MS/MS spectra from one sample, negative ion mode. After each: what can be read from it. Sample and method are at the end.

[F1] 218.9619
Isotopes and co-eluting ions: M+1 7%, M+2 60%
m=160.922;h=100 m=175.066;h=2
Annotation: Ion formula C8H5Cl2O3-; adduct and structure open. A better scan would help confirm this. Some main peaks are unassigned, so the spectrum may be mixed. Elutes at 19.0 min. Energy setting: 35.

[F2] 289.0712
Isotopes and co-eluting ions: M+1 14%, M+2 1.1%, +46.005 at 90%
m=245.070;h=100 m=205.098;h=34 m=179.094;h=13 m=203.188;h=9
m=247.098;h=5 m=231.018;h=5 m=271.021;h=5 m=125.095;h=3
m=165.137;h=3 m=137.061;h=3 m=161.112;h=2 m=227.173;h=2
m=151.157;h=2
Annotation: Best ion formula, uncertain: C15H13O6-. A better scan would help confirm this. Some main peaks are unassigned, so the spectrum may be mixed. Elutes at 19.0 min. Energy setting: 35.

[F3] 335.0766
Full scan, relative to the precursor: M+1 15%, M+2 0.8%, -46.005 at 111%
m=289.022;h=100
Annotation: Best ion formula, uncertain: C16H15O8-. This ion alone may not settle the call. Some main peaks are unassigned, so the spectrum may be mixed. Elutes at 19.0 min. Energy setting: 35.

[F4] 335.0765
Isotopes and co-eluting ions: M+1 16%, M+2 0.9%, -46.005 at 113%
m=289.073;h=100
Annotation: Best ion formula, uncertain: C16H15O8-. This ion alone may not settle the call. Estimated probability 0.79. Elutes at 19.1 min. Energy setting: 35.
Annotated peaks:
289.073 C15H13O6- (loss of CH2O2)

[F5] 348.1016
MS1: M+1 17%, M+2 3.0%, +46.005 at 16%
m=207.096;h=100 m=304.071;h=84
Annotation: Tentatively Ampicillin, CC1(C)SC2C(NC(=O)C(N)c3ccccc3)C(=O)N2C1C(=O)O or a related isomer (C16H19N3O4S, [M-H]-). A better scan would help confirm this. Estimated probability 0.68. Elutes at 19.1 min. Energy setting: 35.
Annotated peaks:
207.096 C11H15N2S-
Structure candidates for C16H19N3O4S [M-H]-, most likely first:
Ampicillin, CC1(C)SC2C(NC(=O)C(N)c3ccccc3)C(=O)N2C1C(=O)O: 0.68
Penicillin T, CC1(C)SC2C(NC(=O)Cc3ccc(N)cc3)C(=O)N2C1C(=O)O: 0.03
other: 0.29

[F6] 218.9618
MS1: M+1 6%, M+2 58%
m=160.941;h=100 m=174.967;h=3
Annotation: Best ion formula, uncertain: C8H5Cl2O3-. A better scan would help confirm this. Some main peaks are unassigned, so the spectrum may be mixed. Elutes at 19.1 min. Energy setting: 35.

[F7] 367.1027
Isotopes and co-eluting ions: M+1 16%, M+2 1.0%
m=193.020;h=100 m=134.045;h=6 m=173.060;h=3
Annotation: Ion formula C17H19O9-; adduct and structure open. A better scan would help confirm this. Some main peaks are unassigned, so the spectrum may be mixed. Elutes at 19.1 min. Energy setting: 35.

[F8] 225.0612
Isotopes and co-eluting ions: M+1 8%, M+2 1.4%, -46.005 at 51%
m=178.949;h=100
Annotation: Best ion formula, uncertain: C7H13O8-. Some main peaks are unassigned, so the spectrum may be mixed. Elutes at 19.2 min. Energy setting: 35.

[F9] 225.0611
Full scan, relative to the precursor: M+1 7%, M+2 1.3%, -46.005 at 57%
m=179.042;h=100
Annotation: Best ion formula, uncertain: C7H13O8-. A better scan would help confirm this. Some main peaks are unassigned, so the spectrum may be mixed. Elutes at 19.8 min. Energy setting: 35.

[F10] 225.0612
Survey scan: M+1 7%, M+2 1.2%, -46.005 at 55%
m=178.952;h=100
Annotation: Best ion formula, uncertain: C7H13O8-. A better scan would help confirm this. Some main peaks are unassigned, so the spectrum may be mixed. Elutes at 19.8 min. Energy setting: 35.

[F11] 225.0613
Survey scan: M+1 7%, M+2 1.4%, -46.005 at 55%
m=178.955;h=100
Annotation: Best ion formula, uncertain: C7H13O8-. A better scan would help confirm this. Some main peaks are unassigned, so the spectrum may be mixed. Elutes at 19.8 min. Energy setting: 35.

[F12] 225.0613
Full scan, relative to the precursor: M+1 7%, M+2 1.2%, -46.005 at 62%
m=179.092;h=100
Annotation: Best ion formula, uncertain: C7H13O8-. A better scan would help confirm this. Some main peaks are unassigned, so the spectrum may be mixed. Elutes at 19.8 min. Energy setting: 35.

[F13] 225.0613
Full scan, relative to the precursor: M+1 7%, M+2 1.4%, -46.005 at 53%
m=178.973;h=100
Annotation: Best ion formula, uncertain: C7H13O8-. A better scan would help confirm this. Some main peaks are unassigned, so the spectrum may be mixed. Elutes at 19.9 min. Energy setting: 35.

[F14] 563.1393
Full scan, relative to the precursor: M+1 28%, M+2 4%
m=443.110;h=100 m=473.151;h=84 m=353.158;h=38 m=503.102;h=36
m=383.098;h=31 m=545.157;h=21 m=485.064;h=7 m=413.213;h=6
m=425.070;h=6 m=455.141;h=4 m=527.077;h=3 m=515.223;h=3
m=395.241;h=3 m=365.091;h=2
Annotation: Ion formula C26H27O14-; adduct and structure open. A better scan would help confirm this. Some main peaks are unassigned, so the spectrum may be mixed. Elutes at 19.9 min. Energy setting: 35.

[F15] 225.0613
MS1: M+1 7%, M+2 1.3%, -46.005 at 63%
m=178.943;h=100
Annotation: Best ion formula, uncertain: C7H13O8-. A better scan would help confirm this. Some main peaks are unassigned, so the spectrum may be mixed. Elutes at 19.9 min. Energy setting: 35.

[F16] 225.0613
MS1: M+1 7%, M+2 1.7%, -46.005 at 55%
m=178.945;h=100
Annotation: Best ion formula, uncertain: C7H13O8-. A better scan would help confirm this. Some main peaks are unassigned, so the spectrum may be mixed. Elutes at 19.9 min. Energy setting: 35.

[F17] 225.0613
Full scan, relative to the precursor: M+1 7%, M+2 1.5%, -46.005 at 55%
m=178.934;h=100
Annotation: Best ion formula, uncertain: C7H13O8-. A better scan would help confirm this. Some main peaks are unassigned, so the spectrum may be mixed. Elutes at 19.9 min. Energy setting: 35.

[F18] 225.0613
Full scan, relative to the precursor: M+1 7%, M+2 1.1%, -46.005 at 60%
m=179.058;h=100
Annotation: Best ion formula, uncertain: C7H13O8-. A better scan would help confirm this. Elutes at 20.0 min. Energy setting: 35.

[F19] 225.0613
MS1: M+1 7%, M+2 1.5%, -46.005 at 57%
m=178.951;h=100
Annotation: Best ion formula, uncertain: C7H13O8-. A better scan would help confirm this. Some main peaks are unassigned, so the spectrum may be mixed. Elutes at 20.0 min. Energy setting: 35.

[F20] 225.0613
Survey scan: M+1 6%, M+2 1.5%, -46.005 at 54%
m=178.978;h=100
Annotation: Best ion formula, uncertain: C7H13O8-. A better scan would help confirm this. Some main peaks are unassigned, so the spectrum may be mixed. Elutes at 20.0 min. Energy setting: 35.

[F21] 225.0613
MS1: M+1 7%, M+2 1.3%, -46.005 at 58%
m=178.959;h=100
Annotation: Best ion formula, uncertain: C7H13O8-. A better scan would help confirm this. Some main peaks are unassigned, so the spectrum may be mixed. Elutes at 20.0 min. Energy setting: 35.

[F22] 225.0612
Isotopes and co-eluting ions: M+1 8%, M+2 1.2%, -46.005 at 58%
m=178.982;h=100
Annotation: Best ion formula, uncertain: C7H13O8-. A better scan would help confirm this. Some main peaks are unassigned, so the spectrum may be mixed. Elutes at 20.1 min. Energy setting: 35.

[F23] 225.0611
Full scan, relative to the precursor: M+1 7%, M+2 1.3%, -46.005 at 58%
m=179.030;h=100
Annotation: Best ion formula, uncertain: C7H13O8-. A better scan would help confirm this. Some main peaks are unassigned, so the spectrum may be mixed. Elutes at 20.1 min. Energy setting: 35.

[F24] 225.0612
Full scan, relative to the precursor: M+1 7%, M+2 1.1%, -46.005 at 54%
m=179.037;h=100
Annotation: Best ion formula, uncertain: C7H13O8-. A better scan would help confirm this. Some main peaks are unassigned, so the spectrum may be mixed. Elutes at 20.1 min. Energy setting: 35.

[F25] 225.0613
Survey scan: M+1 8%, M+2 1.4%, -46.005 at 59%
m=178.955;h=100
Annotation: Best ion formula, uncertain: C7H13O8-. A better scan would help confirm this. Some main peaks are unassigned, so the spectrum may be mixed. Elutes at 20.2 min. Energy setting: 35.

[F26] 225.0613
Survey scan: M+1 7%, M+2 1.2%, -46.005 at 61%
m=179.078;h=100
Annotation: Best ion formula, uncertain: C7H13O8-. A better scan would help confirm this. Some main peaks are unassigned, so the spectrum may be mixed. Elutes at 20.2 min. Energy setting: 35.

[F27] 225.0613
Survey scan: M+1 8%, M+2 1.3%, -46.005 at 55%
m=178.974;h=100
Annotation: Best ion formula, uncertain: C7H13O8-. A better scan would help confirm this. Some main peaks are unassigned, so the spectrum may be mixed. Elutes at 20.2 min. Energy setting: 35.

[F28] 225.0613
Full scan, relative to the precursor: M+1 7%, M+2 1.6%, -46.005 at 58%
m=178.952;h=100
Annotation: Best ion formula, uncertain: C7H13O8-. A better scan would help confirm this. Some main peaks are unassigned, so the spectrum may be mixed. Elutes at 20.3 min. Energy setting: 35.

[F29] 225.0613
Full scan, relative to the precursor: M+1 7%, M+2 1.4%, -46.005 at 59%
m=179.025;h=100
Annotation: Best ion formula, uncertain: C7H13O8-. A better scan would help confirm this. Some main peaks are unassigned, so the spectrum may be mixed. Elutes at 20.3 min. Energy setting: 35.

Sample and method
Listed for the study as a whole: Jatropha curcas, blank sample
Instrument: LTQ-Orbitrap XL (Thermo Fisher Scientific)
This injection: isolate: KDRI2022_SE15_JC0003; tissue: fruit; dev stage: stage 3; organism: Jatropha curcas
Project: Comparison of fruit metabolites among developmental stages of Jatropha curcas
